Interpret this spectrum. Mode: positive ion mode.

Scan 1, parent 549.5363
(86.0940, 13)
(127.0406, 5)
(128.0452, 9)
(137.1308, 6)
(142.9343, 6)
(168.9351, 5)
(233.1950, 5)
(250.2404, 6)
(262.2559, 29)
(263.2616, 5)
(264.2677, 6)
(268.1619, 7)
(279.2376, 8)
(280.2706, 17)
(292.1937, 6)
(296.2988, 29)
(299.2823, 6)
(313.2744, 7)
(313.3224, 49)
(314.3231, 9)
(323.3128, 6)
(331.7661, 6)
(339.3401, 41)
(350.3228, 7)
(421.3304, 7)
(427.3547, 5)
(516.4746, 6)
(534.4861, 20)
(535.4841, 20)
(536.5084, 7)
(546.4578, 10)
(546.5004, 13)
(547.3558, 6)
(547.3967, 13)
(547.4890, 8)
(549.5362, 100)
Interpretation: Unassigned. It comes off at 12.9 min.

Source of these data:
Sample origin: Mus musculus
Acquired on: maXis
Preparation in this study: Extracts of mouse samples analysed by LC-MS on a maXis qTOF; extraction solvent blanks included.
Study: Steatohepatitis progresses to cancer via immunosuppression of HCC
